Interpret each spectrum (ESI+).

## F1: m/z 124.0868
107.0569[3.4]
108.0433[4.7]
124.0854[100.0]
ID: Best ion formula, uncertain: C6H10N3+. This scan alone may not settle the call. RT 325 s.

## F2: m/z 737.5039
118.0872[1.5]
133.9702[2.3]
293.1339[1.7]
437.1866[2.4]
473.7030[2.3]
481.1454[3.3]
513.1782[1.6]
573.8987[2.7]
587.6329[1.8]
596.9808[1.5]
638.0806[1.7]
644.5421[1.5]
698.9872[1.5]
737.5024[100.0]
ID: The ion is C36H74NaO13+. This ion alone may not settle the call. RT 338 s.

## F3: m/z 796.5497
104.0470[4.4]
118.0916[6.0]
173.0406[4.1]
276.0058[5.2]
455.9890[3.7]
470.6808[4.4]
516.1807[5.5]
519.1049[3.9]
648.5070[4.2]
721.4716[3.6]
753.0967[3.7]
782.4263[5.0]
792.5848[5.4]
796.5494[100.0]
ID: Best ion formula, uncertain: C42H80NNaO9P+. This ion alone may not settle the call. RT 353 s.

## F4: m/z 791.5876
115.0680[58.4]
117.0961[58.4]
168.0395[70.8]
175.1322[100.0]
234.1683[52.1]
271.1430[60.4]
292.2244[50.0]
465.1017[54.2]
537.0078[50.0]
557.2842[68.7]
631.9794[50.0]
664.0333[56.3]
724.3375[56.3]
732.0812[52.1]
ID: Best ion formula, uncertain: C42H84N2O9P+. This scan alone may not settle the call. RT 353 s.

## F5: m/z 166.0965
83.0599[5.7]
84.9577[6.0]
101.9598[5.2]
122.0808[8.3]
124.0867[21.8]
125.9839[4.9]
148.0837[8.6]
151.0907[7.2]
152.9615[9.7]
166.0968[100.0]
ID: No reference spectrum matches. Formula: undetermined. Precursor loses C2H2O to 124.0867. By mass alone: 83.0599 C4H7N2+. RT 358 s.

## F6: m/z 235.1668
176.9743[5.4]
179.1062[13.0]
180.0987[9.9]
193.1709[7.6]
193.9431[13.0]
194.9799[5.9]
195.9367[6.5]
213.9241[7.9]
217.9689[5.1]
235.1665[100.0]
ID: Best ion formula, uncertain: C13H24NaO2+. RT 359 s.

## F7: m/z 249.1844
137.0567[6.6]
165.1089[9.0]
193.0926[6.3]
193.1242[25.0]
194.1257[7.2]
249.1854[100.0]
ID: Likely formula C16H24O2 ([M+H]+, ion C16H25O2+). RT 360 s.

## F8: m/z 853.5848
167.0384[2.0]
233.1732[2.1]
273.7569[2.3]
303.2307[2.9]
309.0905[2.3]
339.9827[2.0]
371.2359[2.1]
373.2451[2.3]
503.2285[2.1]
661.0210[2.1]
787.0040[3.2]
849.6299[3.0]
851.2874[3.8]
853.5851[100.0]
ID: Best ion formula, uncertain: C42H86NaO15+. This ion alone may not settle the call. RT 368 s.

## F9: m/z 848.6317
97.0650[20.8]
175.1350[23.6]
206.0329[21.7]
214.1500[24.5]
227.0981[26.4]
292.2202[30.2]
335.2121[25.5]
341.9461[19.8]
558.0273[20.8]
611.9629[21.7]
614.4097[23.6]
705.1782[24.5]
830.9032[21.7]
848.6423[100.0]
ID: Best ion formula, uncertain: C42H90NO15+. This scan alone may not settle the call. RT 369 s.

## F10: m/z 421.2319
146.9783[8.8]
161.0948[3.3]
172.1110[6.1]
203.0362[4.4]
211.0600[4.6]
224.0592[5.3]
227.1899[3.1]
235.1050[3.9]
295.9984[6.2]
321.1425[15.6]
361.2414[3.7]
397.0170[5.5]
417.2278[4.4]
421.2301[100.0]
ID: [M+Na]+ of C18H39O7P, probably Tri(butoxyethyl)phosphate, CCCCOCCOP(=O)(OCCOCCCC)OCCOCCCC. RT 369 s.

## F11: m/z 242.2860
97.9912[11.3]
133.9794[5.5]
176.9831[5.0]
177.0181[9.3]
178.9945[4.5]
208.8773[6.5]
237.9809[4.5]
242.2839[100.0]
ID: Best ion formula, uncertain: C16H36N+. This scan alone may not settle the call. RT 377 s.

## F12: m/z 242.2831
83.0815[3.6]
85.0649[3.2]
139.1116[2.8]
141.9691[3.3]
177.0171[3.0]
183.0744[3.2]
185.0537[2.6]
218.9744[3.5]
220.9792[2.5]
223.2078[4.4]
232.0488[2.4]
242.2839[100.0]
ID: Best ion formula, uncertain: C16H36N+. This scan alone may not settle the call. RT 378 s.

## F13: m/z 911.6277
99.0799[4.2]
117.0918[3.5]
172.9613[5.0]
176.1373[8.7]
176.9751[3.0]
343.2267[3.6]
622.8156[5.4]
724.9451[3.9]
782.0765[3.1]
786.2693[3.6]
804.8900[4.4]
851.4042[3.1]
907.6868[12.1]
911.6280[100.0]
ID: Best ion formula, uncertain: C45H92NaO16+. This ion alone may not settle the call. RT 382 s.

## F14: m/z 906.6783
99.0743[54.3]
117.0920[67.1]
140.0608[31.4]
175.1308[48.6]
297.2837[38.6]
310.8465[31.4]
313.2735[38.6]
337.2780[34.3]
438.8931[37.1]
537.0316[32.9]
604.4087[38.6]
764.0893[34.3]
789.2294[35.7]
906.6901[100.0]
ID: Best ion formula, uncertain: C45H96NO16+. This scan alone may not settle the call. RT 383 s.

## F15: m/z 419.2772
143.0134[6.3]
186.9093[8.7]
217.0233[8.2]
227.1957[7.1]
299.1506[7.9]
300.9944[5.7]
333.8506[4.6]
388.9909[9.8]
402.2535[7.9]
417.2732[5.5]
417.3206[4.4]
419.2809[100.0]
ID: Best ion formula, uncertain: C25H39O5+. This scan alone may not settle the call. RT 390 s.

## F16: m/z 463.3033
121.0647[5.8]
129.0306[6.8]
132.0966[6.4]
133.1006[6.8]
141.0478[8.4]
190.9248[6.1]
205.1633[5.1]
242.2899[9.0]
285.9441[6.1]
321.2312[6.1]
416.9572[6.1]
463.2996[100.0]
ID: The ion is C25H44NaO6+. This ion alone may not settle the call. RT 390 s.

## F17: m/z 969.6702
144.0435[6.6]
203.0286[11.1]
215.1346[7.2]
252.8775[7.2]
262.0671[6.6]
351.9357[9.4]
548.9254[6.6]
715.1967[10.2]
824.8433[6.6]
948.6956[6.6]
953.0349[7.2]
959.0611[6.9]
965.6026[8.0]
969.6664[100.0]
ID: Best ion formula, uncertain: C48H98NaO17+. This ion alone may not settle the call. RT 394 s.

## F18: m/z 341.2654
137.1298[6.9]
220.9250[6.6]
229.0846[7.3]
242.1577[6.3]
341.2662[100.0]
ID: The ion is C18H38NaO4+. This ion alone may not settle the call. RT 402 s.

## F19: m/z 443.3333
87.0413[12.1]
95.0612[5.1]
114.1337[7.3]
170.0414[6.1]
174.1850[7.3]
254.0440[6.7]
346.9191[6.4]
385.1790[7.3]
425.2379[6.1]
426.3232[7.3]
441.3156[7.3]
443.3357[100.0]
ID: Best ion formula, uncertain: C23H48NaO6+. This ion alone may not settle the call. RT 402 s.

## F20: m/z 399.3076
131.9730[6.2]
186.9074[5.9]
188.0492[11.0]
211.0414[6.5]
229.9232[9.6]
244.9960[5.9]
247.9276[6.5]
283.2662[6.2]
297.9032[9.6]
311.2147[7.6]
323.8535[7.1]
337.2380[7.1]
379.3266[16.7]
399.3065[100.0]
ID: The ion is C21H44NaO5+. This ion alone may not settle the call. RT 402 s.

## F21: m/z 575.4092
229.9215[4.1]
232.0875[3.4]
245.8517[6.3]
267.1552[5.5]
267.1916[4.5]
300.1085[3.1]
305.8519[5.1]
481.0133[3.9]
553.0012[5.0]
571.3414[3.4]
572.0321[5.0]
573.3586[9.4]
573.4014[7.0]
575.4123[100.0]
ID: Best ion formula, uncertain: C29H60NaO9+. This ion alone may not settle the call. RT 405 s.

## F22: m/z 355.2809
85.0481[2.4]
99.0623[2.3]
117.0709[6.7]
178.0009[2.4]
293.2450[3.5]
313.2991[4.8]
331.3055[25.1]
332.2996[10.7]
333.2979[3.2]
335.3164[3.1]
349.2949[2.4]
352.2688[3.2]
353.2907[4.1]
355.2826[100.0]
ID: Best ion formula, uncertain: C19H40NaO4+. This ion alone may not settle the call. RT 409 s.

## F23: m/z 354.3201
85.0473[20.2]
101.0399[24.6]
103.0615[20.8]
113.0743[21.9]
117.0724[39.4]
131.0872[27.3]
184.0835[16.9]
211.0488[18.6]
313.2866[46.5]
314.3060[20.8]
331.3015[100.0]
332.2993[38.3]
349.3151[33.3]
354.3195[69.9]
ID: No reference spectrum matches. Formula: undetermined. RT 415 s.

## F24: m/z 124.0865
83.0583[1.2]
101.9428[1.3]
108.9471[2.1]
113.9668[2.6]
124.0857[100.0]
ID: Best ion formula, uncertain: C6H10N3+. This scan alone may not settle the call. RT 422 s.

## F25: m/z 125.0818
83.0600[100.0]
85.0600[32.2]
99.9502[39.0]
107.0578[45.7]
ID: Likely formula C5H8N4 ([M+H]+, ion C5H9N4+). RT 423 s.

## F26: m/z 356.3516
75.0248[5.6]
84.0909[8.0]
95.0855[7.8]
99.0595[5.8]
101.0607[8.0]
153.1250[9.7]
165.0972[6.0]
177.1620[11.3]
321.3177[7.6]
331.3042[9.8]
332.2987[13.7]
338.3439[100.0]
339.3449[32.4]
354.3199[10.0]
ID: The ion is C22H46NO2+. This scan alone may not settle the call. RT 428 s.

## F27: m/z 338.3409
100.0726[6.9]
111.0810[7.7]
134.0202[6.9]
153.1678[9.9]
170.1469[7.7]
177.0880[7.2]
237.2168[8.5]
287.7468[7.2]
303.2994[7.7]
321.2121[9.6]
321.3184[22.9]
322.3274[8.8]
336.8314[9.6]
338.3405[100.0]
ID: Best ion formula, uncertain: C22H44NO+. RT 429 s.

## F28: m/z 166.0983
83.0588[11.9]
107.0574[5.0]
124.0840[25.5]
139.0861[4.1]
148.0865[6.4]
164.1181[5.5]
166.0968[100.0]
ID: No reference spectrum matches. Formula: undetermined. Precursor loses H2O to 148.0865, HCN to 139.0861. RT 429 s.

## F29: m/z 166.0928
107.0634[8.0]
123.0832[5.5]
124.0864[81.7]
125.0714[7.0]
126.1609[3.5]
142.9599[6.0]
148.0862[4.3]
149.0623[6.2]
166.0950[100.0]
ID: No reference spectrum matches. Formula: undetermined. RT 445 s.

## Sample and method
Instrument: maXis
Study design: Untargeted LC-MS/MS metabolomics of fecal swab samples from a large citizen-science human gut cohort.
Run type: blank
Dataset: AmericanGut3K dataset
